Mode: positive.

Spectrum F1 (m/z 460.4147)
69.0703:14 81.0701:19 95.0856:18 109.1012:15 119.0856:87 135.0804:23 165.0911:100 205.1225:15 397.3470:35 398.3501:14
Likely formula C30H50O2 ([M+NH4]+, ion C30H54NO2+). Retention time: 6.0 min.
Peak assignments: 69.0703 C5H9+; 81.0701 C6H9+; 95.0856 C7H11+; 109.1012 C8H13+; 119.0856 C9H11+; 135.0804 C9H11O+; 165.0911 C10H13O2+; 205.1225 C13H17O2+; 397.3470 C28H45O+ (C2H9NO lost)

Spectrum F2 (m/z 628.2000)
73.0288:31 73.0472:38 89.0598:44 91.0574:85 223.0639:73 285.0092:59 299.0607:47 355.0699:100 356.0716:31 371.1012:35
Reads as siloxane background ion. Retention time: 5.8 min.

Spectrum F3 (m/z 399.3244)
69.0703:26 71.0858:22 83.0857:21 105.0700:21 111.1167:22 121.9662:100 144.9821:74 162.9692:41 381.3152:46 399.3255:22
The ion is C27H43O2+. This scan alone may not settle the call. Retention time: 5.8 min.
Peak assignments: 69.0703 C5H9+; 71.0858 C5H11+; 83.0857 C6H11+; 105.0700 C8H9+; 111.1167 C8H15+; 381.3152 C27H41O+ (H2O lost); 399.3255 precursor
Structure candidates for C27H42O2 [M+H]+, most likely first: CC(C)CCCC(C)C1CCC2C3C=CC4=CC(=O)C(O)CC4(C)C3CCC12C 0.08; CC(C)CCCC(C)C1CCC2C3CC(=O)C4CC(=O)C=CC4(C)C3CCC12C 0.06; CC(C)CCCC(C)C1CCC2C3C=CC4=CC(=O)CC(O)C4(C)C3CCC12C 0.06; CCCCCCCCC1CC2C3CCC(=O)C3(C)CCC2C2(C)CCC(=O)C=C12 0.03; other 0.77

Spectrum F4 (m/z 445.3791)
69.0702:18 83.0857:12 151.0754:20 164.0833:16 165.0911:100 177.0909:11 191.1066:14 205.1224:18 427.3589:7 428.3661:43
Low-mass fragments fit 83.0857 C6H11+, 69.0702 C5H9+. Retention time: 5.9 min.

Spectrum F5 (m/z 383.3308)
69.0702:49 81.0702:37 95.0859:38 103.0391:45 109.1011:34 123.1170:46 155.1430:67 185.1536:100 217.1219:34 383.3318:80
The ion is C27H43O+. This scan alone may not settle the call. Retention time: 5.8 min.
Peak assignments: 69.0702 C5H9+; 81.0702 C6H9+; 95.0859 C7H11+; 109.1011 C8H13+; 123.1170 C9H15+; 155.1430 C10H19O+; 383.3318 precursor
Structure candidates for C27H42O [M+H]+, most likely first: 3,5-cholestadien-7-one, CC(C)CCCC(C)C1CCC2C3C(=O)C=C4C=CCCC4(C)C3CCC12C 0.17; Cholest-4,6-Dien-3-One, CC(C)CCCC(C)C1CCC2C3C=CC4=CC(=O)CCC4(C)C3CCC12C 0.08; other 0.75

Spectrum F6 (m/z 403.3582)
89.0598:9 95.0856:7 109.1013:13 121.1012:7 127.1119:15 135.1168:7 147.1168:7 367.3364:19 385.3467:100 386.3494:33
Ion formula probably C27H47O2+. Retention time: 5.9 min.
Peak assignments: 95.0856 C7H11+; 109.1013 C8H13+; 121.1012 C9H13+; 127.1119 C8H15O+; 135.1168 C10H15+; 147.1168 C11H15+; 367.3364 C27H43+ (2 H2O lost); 385.3467 C27H45O+ (H2O lost)
Structure candidates for C27H46O2 [M+H]+, most likely first: 7alpha-Hydroxycholesterol, CC(C)CCCC(C)C1CCC2C3C(O)C=C4CC(O)CCC4(C)C3CCC12C 0.27; CC(C)CCCC(C)C1CCC2(O)C3CC=C4CC(O)CCC4(C)C3CCC12C 0.13; 5Alpha-Cholestan-3Beta-Ol-6-One, CC(C)CCCC(C)C1CCC2C3CC(=O)C4CC(O)CCC4(C)C3CCC12C 0.08; CCCCCCCCC1CCC2C3CC(=O)C4CC(O)CCC4(C)C3CCC12C 0.05; 5a-hydroxy-6-ketocholestane, CC(C)CCCC(C)C1CCC2C3CC(=O)C4(O)CCCCC4(C)C3CCC12C 0.03; other 0.44

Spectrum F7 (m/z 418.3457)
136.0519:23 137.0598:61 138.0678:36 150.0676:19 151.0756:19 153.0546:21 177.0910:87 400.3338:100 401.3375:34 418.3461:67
Precursor loses H2O to 400.3338. Retention time: 5.7 min.

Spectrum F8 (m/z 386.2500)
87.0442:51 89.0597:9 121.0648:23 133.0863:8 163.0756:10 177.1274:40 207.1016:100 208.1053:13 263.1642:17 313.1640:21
Low-mass fragments fit 133.0863 C6H13O3+, 89.0597 C4H9O2+, 87.0442 C4H7O2+. Retention time: 5.7 min.

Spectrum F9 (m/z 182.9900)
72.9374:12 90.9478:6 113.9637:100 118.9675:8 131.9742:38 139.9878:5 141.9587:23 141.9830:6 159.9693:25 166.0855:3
Reads as inorganic or metal-containing ion. Retention time: 5.9 min.

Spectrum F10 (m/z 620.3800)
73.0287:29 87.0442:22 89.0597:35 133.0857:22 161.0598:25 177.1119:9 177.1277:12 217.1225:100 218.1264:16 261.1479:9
Ranked ion formulas (unconfirmed): C34H54NO9+, score 0.57. If right, neutral C34H50O9, [M+NH4]+. Assuming C34H54NO9+: fragments: 261.1479 C16H21O3+, 217.1225 C14H17O2+, 177.1277 C12H17O+, 161.0598 C10H9O2+, 87.0442 C4H7O2+, 73.0287 C3H5O2+. Retention time: 5.8 min.

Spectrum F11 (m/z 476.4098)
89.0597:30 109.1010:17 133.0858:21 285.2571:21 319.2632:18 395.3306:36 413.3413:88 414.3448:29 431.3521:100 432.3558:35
Ion formula probably C30H54NO3+. Retention time: 6.0 min.
Peak assignments: 109.1010 C8H13+; 285.2571 C21H33+ (C9H21NO3 lost); 319.2632 C21H35O2+ (C9H19NO lost); 395.3306 C28H43O+ (C2H11NO2 lost); 413.3413 C28H45O2+ (C2H9NO lost); 431.3521 C28H47O3+ (C2H7N lost)

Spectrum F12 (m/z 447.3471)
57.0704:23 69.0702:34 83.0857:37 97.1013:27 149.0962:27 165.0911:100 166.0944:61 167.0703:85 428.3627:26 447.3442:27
Ion formula probably C28H47O4+. Another ion of the same compound would help confirm this. Retention time: 5.8 min.
Peak assignments: 57.0704 C4H9+; 69.0702 C5H9+; 83.0857 C6H11+; 97.1013 C7H13+; 149.0962 C10H13O+; 165.0911 C10H13O2+; 167.0703 C9H11O3+; 447.3442 precursor

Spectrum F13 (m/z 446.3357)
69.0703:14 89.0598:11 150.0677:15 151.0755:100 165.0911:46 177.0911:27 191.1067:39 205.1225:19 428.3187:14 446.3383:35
Ion formula probably C28H45O4+. What was isolated is the M+1 isotope of that ion. Retention time: 5.9 min.

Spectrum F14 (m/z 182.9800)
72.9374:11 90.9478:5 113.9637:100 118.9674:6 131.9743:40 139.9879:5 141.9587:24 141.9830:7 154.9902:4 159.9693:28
Reads as inorganic or metal-containing ion. Retention time: 5.9 min.

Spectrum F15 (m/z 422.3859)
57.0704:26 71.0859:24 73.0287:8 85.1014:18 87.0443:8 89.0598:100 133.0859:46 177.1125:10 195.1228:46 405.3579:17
Tentatively 2-[2-[2-(2-pentadecoxyethoxy)ethoxy]ethoxy]ethanol, CCCCCCCCCCCCCCCOCCOCCOCCOCCO or a related isomer (C23H48O5, [M+NH4]+). Retention time: 5.8 min.
Peak assignments: 57.0704 C4H9+; 71.0859 C5H11+; 73.0287 C3H5O2+; 85.1014 C6H13+; 87.0443 C4H7O2+; 195.1228 C8H19O5+; 405.3579 C23H49O5+ (NH3 lost)
Structure candidates for C23H48O5 [M+NH4]+, most likely first: 2-[2-[2-(2-pentadecoxyethoxy)ethoxy]ethoxy]ethanol, CCCCCCCCCCCCCCCOCCOCCOCCOCCO 0.69; other 0.31

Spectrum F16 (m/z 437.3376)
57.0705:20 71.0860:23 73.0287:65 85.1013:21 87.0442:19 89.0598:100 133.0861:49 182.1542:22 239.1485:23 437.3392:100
Ion formula probably C28H46NaO2+. Another ion of the same compound would help confirm this. Retention time: 5.9 min.
Peak assignments: 57.0705 C4H9+; 71.0860 C5H11+; 73.0287 C3H5O2+; 85.1013 C6H13+; 87.0442 C4H7O2+; 437.3392 precursor

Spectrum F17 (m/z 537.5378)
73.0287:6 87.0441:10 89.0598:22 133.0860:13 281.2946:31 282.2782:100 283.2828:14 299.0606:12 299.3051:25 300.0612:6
Tentatively N-[2-(hexadecanoylamino)ethyl]hexadecanamide, CCCCCCCCCCCCCCCC(=O)NCCNC(=O)CCCCCCCCCCCCCCC or a related isomer (C34H68N2O2, [M+H]+). Retention time: 5.8 min.
Peak assignments: 73.0287 C3H5O2+; 87.0441 C4H7O2+; 281.2946 C18H37N2+; 282.2782 C18H36NO+; 299.3051 C18H39N2O+
Structure candidates for C34H68N2O2 [M+H]+, most likely first: N-[2-(hexadecanoylamino)ethyl]hexadecanamide, CCCCCCCCCCCCCCCC(=O)NCCNC(=O)CCCCCCCCCCCCCCC 0.66; 2-hexyl-N-[2-(2-hexyldecanoylamino)ethyl]decanamide, CCCCCCCCC(CCCCCC)C(=O)NCCNC(=O)C(CCCCCC)CCCCCCCC 0.05; other 0.29

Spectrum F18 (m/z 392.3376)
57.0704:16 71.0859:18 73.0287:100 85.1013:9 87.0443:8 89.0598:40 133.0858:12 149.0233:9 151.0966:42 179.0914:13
Likely formula C21H42O5 ([M+NH4]+, ion C21H46NO5+). Retention time: 5.8 min.
Peak assignments: 57.0704 C4H9+; 71.0859 C5H11+; 73.0287 C3H5O2+; 85.1013 C6H13+; 87.0443 C4H7O2+; 151.0966 C6H15O4+; 179.0914 C7H15O5+
Structure candidates for C21H42O5 [M+NH4]+, most likely first: CCCCCCCCCCCCCCOCCOCCOCCOC=O (in silico) 0.19; other 0.81

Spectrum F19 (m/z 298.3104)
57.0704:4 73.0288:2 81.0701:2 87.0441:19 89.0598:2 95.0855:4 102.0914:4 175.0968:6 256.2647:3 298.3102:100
Likely formula C19H39NO ([M+H]+, ion C19H40NO+). Retention time: 5.9 min.

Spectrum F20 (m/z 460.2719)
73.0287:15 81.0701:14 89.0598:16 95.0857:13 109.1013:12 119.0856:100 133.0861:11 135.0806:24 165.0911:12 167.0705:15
Ion formula probably C27H34N5O2+. This scan alone may not settle the call. Retention time: 5.8 min.
Peak assignments: 73.0287 C3H5O2+; 81.0701 C6H9+; 95.0857 C7H11+; 109.1013 C8H13+; 119.0856 C9H11+; 135.0806 C9H11O+; 165.0911 C10H13O2+

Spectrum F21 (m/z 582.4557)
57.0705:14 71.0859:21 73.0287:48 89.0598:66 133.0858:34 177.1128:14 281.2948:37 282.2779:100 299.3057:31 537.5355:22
Ion formula probably C30H64NO9+. Retention time: 5.9 min.
Peak assignments: 57.0705 C4H9+; 71.0859 C5H11+; 73.0287 C3H5O2+; 89.0598 C4H9O2+; 133.0858 C6H13O3+; 177.1128 C8H17O4+; 282.2779 C18H36NO+

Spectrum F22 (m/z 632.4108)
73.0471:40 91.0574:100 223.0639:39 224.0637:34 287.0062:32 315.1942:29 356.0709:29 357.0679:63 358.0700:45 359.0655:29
Not annotated. Retention time: 5.8 min.

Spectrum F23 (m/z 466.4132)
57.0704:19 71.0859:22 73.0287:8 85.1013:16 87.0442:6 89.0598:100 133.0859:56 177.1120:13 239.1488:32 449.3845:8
Tentatively CCCCCCCCCCCCCCCOCCOCCOCCOCCOCCO or a related isomer (C25H52O6, [M+NH4]+). Retention time: 5.8 min.
Peak assignments: 57.0704 C4H9+; 71.0859 C5H11+; 73.0287 C3H5O2+; 85.1013 C6H13+; 87.0442 C4H7O2+; 239.1488 C10H23O6+; 449.3845 C25H53O6+ (NH3 lost)
Structure candidates for C25H52O6 [M+NH4]+, most likely first: CCCCCCCCCCCCCCCOCCOCCOCCOCCOCCO 0.56; other 0.44

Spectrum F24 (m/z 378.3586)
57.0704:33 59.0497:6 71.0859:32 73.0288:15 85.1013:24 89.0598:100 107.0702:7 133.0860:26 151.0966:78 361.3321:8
Tentatively 2-[2-(2-pentadecoxyethoxy)ethoxy]ethanol, CCCCCCCCCCCCCCCOCCOCCOCCO or a related isomer (C21H44O4, [M+NH4]+). Class: Organooxygen compounds. Retention time: 5.8 min.
Peak assignments: 57.0704 C4H9+; 59.0497 C3H7O+; 71.0859 C5H11+; 73.0288 C3H5O2+; 85.1013 C6H13+; 107.0702 C4H11O3+; 151.0966 C6H15O4+; 361.3321 C21H45O4+ (NH3 lost)
Structure candidates for C21H44O4 [M+NH4]+, most likely first: 2-[2-(2-pentadecoxyethoxy)ethoxy]ethanol, CCCCCCCCCCCCCCCOCCOCCOCCO 0.69; other 0.31

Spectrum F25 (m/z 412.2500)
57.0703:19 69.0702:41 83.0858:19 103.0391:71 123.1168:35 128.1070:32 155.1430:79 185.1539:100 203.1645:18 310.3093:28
Low-mass fragments fit 123.1168 C9H15+, 103.0391 C4H7O3+, 83.0858 C6H11+, 69.0702 C5H9+, 57.0703 C4H9+. Ranked ion formulas (unconfirmed): C25H34NO4+, score 0.35; C22H38NO4S+, score 0.17. Retention time: 5.9 min.

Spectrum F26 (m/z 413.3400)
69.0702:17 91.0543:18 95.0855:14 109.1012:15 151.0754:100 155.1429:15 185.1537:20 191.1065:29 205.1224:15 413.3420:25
Ion formula probably C28H45O2+. Class: Prenol lipids. Retention time: 5.8 min.
Peak assignments: 69.0702 C5H9+; 91.0543 C7H7+; 95.0855 C7H11+; 109.1012 C8H13+; 151.0754 C9H11O2+; 155.1429 C10H19O+; 185.1537 C11H21O2+; 191.1065 C12H15O2+; 205.1224 C13H17O2+; 413.3420 precursor

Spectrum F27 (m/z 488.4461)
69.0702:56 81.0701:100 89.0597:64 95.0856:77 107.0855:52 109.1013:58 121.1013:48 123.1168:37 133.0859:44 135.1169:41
Likely formula C32H54O2 ([M+NH4]+, ion C32H58NO2+). Retention time: 5.8 min.
Peak assignments: 69.0702 C5H9+; 81.0701 C6H9+; 95.0856 C7H11+; 107.0855 C8H11+; 109.1013 C8H13+; 121.1013 C9H13+; 123.1168 C9H15+; 135.1169 C10H15+

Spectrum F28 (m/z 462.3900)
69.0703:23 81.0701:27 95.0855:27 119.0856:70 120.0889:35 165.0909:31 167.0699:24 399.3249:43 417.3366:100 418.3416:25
Low-mass fragments fit 119.0856 C9H11+, 95.0855 C7H11+, 81.0701 C6H9+, 69.0703 C5H9+. Retention time: 5.9 min.

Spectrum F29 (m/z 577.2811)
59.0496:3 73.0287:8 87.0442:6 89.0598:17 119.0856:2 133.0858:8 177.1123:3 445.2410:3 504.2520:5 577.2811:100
Precursor loses C5H8O4 to 445.2410. Low-mass fragments fit 119.0856 C9H11+, 89.0598 C4H9O2+, 87.0442 C4H7O2+, 73.0287 C3H5O2+, 59.0496 C3H7O+. Ranked ion formulas (unconfirmed): C31H45O8S+, score 0.15. Retention time: 5.8 min.

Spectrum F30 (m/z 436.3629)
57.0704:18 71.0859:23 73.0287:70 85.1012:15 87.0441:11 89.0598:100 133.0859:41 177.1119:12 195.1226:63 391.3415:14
Likely formula C23H46O6 ([M+NH4]+, ion C23H50NO6+). Class: Carboxylic acids and derivatives. Retention time: 5.8 min.
Peak assignments: 57.0704 C4H9+; 71.0859 C5H11+; 73.0287 C3H5O2+; 85.1012 C6H13+; 87.0441 C4H7O2+; 195.1226 C8H19O5+; 391.3415 C22H47O5+ (CH3NO lost)
Structure candidates for C23H46O6 [M+NH4]+, most likely first: CCCCCCCCCCCCCCOCCOCCOCCOCCOC=O (in silico) 0.21; other 0.79

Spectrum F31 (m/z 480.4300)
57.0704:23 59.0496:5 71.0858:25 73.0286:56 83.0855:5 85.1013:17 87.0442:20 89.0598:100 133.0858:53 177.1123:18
Low-mass fragments fit 89.0598 C4H9O2+, 87.0442 C4H7O2+, 85.1013 C6H13+, 83.0855 C6H11+, 73.0286 C3H5O2+, 71.0858 C5H11+, 59.0496 C3H7O+, 57.0704 C4H9+. Retention time: 5.9 min.

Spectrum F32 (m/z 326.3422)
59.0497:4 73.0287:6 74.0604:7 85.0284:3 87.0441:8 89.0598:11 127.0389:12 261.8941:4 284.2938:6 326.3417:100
The ion is C21H44NO+. This scan alone may not settle the call. Retention time: 5.9 min.

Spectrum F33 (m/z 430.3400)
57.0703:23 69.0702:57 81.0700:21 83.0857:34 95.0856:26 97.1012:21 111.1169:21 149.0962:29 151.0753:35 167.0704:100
Low-mass fragments fit 111.1169 C8H15+, 97.1012 C7H13+, 95.0856 C7H11+, 83.0857 C6H11+, 81.0700 C6H9+, 69.0702 C5H9+, 57.0703 C4H9+. Retention time: 5.7 min.

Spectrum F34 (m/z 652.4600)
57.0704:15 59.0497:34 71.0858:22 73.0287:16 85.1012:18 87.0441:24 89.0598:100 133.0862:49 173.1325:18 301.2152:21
Likely formula C40H58O6 ([M+NH4]+, ion C40H62NO6+). This scan alone may not settle the call. Retention time: 5.8 min.
Peak assignments: 57.0704 C4H9+; 59.0497 C3H7O+; 71.0858 C5H11+; 73.0287 C3H5O2+; 85.1012 C6H13+; 87.0441 C4H7O2+; 173.1325 C13H17+; 301.2152 C20H29O2+

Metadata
Sample origin: Rattus norvegicus
Acquired on: Q Exactive
Material: feces
Dataset: ONR RatStudy
